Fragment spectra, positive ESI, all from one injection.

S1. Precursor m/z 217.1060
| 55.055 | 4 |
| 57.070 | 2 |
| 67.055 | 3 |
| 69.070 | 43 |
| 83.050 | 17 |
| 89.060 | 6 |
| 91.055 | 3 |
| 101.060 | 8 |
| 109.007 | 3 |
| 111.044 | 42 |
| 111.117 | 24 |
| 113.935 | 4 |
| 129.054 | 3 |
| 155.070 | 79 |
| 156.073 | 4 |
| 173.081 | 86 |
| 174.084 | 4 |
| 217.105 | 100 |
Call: [M+H]+ of C10H16O5; best candidate, uncertain: Lactone G (AA-DEG), O=C1CCCCC(=O)OCCOCCO1. RT = 10.2 min.
Structure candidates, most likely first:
Lactone G (AA-DEG), O=C1CCCCC(=O)OCCOCCO1 as [M+H]+ 67%
bis(2-hydroxyethyl) hexanedioate, O=C(CCCCC(=O)OCCO)OCCO as [M+H-H2O]+ 7%
6-[2-(2-hydroxyethoxy)ethoxy]-6-oxohexanoic acid, O=C(O)CCCCC(=O)OCCOCCO as [M+H-H2O]+ 6%
other 20%
Annotated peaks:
m/z 217.105 C10H17O5+ precursor
m/z 173.081 C8H13O4+ (loss of C2H4O)
m/z 155.070 C8H11O3+ (loss of C2H6O2)
m/z 111.117 C8H15+
m/z 111.044 C6H7O2+
m/z 101.060 C5H9O2+
m/z 89.060 C4H9O2+
m/z 83.050 C5H7O+
m/z 69.070 C5H9+
m/z 55.055 C4H7+

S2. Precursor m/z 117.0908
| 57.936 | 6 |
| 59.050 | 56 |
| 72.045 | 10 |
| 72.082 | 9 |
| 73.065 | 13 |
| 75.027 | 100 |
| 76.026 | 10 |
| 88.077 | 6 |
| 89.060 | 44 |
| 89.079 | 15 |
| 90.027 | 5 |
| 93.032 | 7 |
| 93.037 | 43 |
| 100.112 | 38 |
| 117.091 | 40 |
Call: Composition C6H13O2+; not identified further. A better scan would help confirm this. Some main peaks are unassigned, so the spectrum may be mixed. RT = 10.2 min

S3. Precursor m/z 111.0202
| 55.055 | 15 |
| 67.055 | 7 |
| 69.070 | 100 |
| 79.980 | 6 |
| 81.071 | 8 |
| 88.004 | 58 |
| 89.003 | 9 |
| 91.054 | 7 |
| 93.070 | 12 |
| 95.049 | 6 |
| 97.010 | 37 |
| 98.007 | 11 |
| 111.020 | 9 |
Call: No annotation. RT = 10.2 min

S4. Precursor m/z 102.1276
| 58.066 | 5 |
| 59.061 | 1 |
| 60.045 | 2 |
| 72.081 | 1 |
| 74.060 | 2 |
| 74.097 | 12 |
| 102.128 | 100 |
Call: Ion C6H16N+, likely [M+H]+ of C6H15N; structure open. Likely class: Organonitrogen compounds. RT = 10.2 min.
Structure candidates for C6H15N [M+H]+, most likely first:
Triethylamine, CCN(CC)CC 58%
other 42%
Annotated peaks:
m/z 102.128 C6H16N+ precursor
m/z 74.097 C4H12N+ (loss of C2H4)
m/z 72.081 C4H10N+ (loss of C2H6)
m/z 58.066 C3H8N+ (loss of C3H8)

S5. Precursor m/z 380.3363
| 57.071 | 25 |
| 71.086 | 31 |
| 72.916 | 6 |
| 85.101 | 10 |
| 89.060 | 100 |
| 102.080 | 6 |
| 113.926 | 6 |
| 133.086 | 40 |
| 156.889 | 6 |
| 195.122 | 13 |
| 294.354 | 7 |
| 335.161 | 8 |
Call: [M+NH4]+ of C20H42O5; probably 3,6,9,12-Tetraoxatetracosan-1-ol, CCCCCCCCCCCCOCCOCCOCCOCCO or a near isomer. Likely class: Organooxygen compounds. RT = 10.2 min.
Structure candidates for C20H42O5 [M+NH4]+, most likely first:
3,6,9,12-Tetraoxatetracosan-1-ol, CCCCCCCCCCCCOCCOCCOCCOCCO 79%
2-[2-[2-[2-(5-methylundecoxy)ethoxy]ethoxy]ethoxy]ethanol, CCCCCCC(C)CCCCOCCOCCOCCOCCO 5%
other 16%
Annotated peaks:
m/z 195.122 C8H19O5+
m/z 85.101 C6H13+
m/z 71.086 C5H11+
m/z 57.071 C4H9+

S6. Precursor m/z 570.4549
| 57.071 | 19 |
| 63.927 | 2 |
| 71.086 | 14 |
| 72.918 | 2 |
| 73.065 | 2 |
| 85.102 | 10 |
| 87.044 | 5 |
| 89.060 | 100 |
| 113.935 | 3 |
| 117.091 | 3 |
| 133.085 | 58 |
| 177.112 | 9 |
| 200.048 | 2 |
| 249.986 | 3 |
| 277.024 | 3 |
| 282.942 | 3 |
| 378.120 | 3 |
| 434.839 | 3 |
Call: [M+NH4]+ of C29H60O9; a weak lead is CCCCCCCCCCCCCOCCOCCOCCOCCOCCOCCOCCOCCO or something close to it. Likely class: Organooxygen compounds. RT = 10.3 min.
Structure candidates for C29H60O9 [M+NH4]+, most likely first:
CCCCCCCCCCCCCOCCOCCOCCOCCOCCOCCOCCOCCO 54%
CC(C)CCCCCCCCCCOCCOCCOCCOCCOCCOCCOCCOCCO 5%
CCCCCCCCCCCC(C)OCCOCCOCCOCCOCCOCCOCCOCCO 4%
other 37%
Annotated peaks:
m/z 177.112 C8H17O4+
m/z 133.085 C6H13O3+
m/z 89.060 C4H9O2+
m/z 87.044 C4H7O2+
m/z 85.102 C6H13+
m/z 71.086 C5H11+
m/z 57.071 C4H9+

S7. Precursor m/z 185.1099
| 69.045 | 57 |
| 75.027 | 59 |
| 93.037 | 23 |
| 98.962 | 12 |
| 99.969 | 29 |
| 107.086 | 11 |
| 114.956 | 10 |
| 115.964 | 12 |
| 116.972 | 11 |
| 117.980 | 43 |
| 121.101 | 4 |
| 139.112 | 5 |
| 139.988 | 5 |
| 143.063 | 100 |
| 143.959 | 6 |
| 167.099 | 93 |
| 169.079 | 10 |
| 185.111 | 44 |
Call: Neutral losses: H2O to 167.099, C3H6 to 143.063. By mass alone: 107.086 C8H11+, 69.045 C3H5N2+. RT = 10.3 min

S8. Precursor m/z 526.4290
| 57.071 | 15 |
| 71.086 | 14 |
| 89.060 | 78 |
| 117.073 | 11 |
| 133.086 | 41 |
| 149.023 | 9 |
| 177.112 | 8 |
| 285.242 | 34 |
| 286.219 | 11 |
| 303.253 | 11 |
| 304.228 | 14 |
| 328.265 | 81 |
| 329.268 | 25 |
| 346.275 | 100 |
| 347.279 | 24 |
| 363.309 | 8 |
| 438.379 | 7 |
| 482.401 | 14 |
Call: Composition C27H60NO8+; not identified further. A better scan would help confirm this. Some main peaks are unassigned, so the spectrum may be mixed. RT = 10.3 min

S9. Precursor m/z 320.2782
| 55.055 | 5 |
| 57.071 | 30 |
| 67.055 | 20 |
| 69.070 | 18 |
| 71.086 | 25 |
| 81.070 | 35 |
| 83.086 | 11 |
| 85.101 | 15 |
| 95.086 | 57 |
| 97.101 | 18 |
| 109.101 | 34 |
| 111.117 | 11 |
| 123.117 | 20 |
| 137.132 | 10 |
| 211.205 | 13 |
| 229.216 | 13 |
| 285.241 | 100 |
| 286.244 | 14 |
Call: Ion C17H38NO4+, likely [M+NH4]+ of C17H34O4; structure open. Likely class: Glycerolipids. RT = 10.3 min.
Annotated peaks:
m/z 285.241 C17H33O3+ (loss of H2O + NH3)
m/z 229.216 C14H29O2+ (loss of C3H9NO2)
m/z 211.205 C14H27O+
m/z 137.132 C10H17+
m/z 123.117 C9H15+
m/z 111.117 C8H15+
m/z 109.101 C8H13+
m/z 97.101 C7H13+
m/z 95.086 C7H11+
m/z 85.101 C6H13+
m/z 83.086 C6H11+
m/z 81.070 C6H9+
m/z 71.086 C5H11+
m/z 69.070 C5H9+
m/z 67.055 C5H7+
m/z 57.071 C4H9+
m/z 55.055 C4H7+

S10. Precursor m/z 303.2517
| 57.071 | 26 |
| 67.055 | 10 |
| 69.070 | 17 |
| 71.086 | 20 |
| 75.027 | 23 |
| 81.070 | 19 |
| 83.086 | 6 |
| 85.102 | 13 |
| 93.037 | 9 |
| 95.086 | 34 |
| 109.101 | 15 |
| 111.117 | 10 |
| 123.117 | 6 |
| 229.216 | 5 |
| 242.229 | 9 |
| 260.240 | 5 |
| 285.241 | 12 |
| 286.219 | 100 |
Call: Composition C17H35O4+; not identified further. RT = 10.3 min.
Annotated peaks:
m/z 285.241 C17H33O3+ (loss of H2O)
m/z 229.216 C14H29O2+ (loss of C3H6O2)
m/z 123.117 C9H15+
m/z 111.117 C8H15+
m/z 109.101 C8H13+
m/z 95.086 C7H11+
m/z 85.102 C6H13+
m/z 83.086 C6H11+
m/z 81.070 C6H9+
m/z 71.086 C5H11+
m/z 69.070 C5H9+
m/z 67.055 C5H7+
m/z 57.071 C4H9+

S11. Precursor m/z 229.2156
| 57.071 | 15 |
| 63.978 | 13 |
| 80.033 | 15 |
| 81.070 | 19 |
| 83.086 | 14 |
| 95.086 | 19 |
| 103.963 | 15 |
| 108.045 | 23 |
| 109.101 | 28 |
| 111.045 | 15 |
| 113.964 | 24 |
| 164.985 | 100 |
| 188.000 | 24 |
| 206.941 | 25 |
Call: Ion C14H29O2+, likely [M+H]+ of C14H28O2; structure open. RT = 10.3 min

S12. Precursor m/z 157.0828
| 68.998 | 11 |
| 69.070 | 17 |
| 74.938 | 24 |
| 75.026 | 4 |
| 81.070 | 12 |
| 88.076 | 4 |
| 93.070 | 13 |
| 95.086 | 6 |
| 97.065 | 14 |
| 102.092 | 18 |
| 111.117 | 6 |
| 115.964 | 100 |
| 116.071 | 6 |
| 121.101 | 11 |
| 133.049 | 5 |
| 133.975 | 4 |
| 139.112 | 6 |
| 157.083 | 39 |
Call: Best ion formula, uncertain: C6H14NaO3+. This ion alone may not settle the call. Some main peaks are unassigned, so the spectrum may be mixed. RT = 10.3 min

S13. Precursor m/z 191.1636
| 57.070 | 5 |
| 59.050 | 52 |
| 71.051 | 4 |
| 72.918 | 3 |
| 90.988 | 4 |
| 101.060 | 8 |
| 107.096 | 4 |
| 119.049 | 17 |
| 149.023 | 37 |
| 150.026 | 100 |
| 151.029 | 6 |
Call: Best ion formula, uncertain: C10H23O3+. Some main peaks are unassigned, so the spectrum may be mixed. RT = 10.3 min

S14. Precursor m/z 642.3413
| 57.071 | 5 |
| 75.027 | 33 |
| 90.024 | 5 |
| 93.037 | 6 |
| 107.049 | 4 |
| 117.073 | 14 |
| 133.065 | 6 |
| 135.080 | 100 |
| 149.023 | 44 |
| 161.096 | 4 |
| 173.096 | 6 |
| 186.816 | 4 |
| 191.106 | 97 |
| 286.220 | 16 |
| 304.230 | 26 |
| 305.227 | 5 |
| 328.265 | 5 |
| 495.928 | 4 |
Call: Ion C39H48NO7+, likely [M+NH4]+ of C39H44O7; structure open. RT = 10.3 min.
Structure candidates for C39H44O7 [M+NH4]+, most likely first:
CC(C)(c1ccc(OCC(O)COc2ccc(C(C)(C)c3ccc(OCC4CO4)cc3)cc2)cc1)c1ccc(OCC2CO2)cc1 15%
other 85%
Annotated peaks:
m/z 328.265 C22H34NO+
m/z 305.227 C23H29+
m/z 191.106 C12H15O2+
m/z 173.096 C12H13O+
m/z 149.023 C8H5O3+
m/z 135.080 C9H11O+
m/z 133.065 C9H9O+
m/z 107.049 C7H7O+
m/z 57.071 C4H9+

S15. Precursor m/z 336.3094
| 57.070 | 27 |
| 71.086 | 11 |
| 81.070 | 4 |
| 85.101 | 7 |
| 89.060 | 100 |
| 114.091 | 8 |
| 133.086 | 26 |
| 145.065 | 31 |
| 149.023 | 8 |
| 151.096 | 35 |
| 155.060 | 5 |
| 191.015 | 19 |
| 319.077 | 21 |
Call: [M+NH4]+ of C18H38O4; a weak lead is Triethylene Glycol Monododecyl Ether, CCCCCCCCCCCCOCCOCCOCCO or something close to it. Likely class: Organooxygen compounds. RT = 10.3 min.
Structure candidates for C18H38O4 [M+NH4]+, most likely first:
Triethylene Glycol Monododecyl Ether, CCCCCCCCCCCCOCCOCCOCCO 66%
other 34%
Annotated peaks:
m/z 151.096 C6H15O4+
m/z 85.101 C6H13+
m/z 81.070 C6H9+
m/z 71.086 C5H11+
m/z 57.070 C4H9+

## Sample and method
The study covers: Bacteria, Fungi
Mass spectrometer: Q Exactive Plus
Sample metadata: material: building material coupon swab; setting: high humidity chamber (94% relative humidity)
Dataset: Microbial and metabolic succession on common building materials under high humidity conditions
